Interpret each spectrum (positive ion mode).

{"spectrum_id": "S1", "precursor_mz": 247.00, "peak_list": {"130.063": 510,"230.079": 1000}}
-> Likely inorganic or metal-containing ion. This scan alone may not settle the call. (p = 0.78). Retention time: 7.4 min.

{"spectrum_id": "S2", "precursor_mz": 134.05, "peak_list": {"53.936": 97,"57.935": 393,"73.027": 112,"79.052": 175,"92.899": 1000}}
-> Likely inorganic or metal-containing ion. This scan alone may not settle the call. (p = 0.78). Retention time: 7.4 min.

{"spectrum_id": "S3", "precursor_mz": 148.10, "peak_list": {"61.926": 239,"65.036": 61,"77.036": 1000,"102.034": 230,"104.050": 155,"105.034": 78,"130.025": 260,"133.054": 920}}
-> Likely inorganic or metal-containing ion. This scan alone may not settle the call. (p = 0.78). Retention time: 7.4 min.

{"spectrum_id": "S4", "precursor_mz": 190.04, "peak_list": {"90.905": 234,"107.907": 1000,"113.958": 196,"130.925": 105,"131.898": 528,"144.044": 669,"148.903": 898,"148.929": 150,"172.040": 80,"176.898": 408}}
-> Likely inorganic or metal-containing ion. (p = 0.80). Retention time: 7.4 min.

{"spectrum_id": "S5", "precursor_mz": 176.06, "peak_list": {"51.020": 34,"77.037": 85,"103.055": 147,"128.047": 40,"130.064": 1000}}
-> Likely inorganic or metal-containing ion. This scan alone may not settle the call. (p = 0.78). Retention time: 7.4 min.

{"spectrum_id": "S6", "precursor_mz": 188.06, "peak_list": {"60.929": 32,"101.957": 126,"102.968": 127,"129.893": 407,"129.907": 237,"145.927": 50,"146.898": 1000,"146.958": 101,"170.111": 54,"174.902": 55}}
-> Likely inorganic or metal-containing ion. (p = 0.80). Retention time: 7.4 min.

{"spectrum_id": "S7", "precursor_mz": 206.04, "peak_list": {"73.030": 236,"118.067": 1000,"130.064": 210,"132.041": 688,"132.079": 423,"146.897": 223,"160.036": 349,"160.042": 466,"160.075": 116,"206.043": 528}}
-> Likely inorganic or metal-containing ion. This scan alone may not settle the call. (p = 0.78). Retention time: 7.4 min.

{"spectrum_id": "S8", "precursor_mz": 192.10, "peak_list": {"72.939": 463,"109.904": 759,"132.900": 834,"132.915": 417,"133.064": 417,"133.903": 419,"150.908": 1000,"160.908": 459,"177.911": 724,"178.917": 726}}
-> Likely inorganic or metal-containing ion. (p = 0.80). Retention time: 7.4 min.

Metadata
Instrument: ABI Sciex 5600 TripleTOF
Study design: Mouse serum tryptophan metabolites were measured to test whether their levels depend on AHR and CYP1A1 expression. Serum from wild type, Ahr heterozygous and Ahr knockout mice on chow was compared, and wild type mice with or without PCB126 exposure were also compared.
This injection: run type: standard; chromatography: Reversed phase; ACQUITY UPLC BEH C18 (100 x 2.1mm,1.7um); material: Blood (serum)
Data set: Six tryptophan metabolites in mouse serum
